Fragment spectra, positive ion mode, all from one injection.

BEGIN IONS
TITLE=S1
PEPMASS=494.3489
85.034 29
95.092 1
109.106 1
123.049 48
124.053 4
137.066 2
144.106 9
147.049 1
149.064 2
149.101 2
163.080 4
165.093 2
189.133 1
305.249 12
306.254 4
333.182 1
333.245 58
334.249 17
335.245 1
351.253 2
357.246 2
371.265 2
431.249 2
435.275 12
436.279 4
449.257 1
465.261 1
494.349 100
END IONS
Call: Best ion formula, uncertain: C28H48NO6+. A better scan would help confirm this. Elutes at 340 s.

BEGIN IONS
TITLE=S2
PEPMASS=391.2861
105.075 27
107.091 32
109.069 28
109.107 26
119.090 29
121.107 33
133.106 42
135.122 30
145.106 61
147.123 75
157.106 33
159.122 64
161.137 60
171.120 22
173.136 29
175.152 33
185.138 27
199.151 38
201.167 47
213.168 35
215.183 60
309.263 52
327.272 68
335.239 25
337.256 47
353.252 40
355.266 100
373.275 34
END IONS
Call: The ion is C24H39O4+. A better scan would help confirm this. Some main peaks are unassigned, so the spectrum may be mixed. Elutes at 338 s.

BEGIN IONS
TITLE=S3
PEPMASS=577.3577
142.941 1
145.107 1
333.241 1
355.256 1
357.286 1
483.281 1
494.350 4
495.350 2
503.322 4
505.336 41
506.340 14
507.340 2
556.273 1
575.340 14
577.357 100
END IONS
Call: Best ion formula, uncertain: C27H54NaO11+. Another ion of the same compound would help confirm this. Elutes at 339 s.

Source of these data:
Organism or sample type: Mus musculus
Mass spectrometer: impact
Preparation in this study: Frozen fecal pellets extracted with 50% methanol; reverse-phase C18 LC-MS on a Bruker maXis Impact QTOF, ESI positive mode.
Sample: treatment: Trypanosoma cruzi infection (CL+Luc); time: day 10 post-infection; material: feces; method: LC-MS C18 positive ESI, maXis Impact; infection phase: post; extract: 50% methanol; health: Chagas disease (infected); latitude and longitude as deposited: 32.84 N, 117.26 W
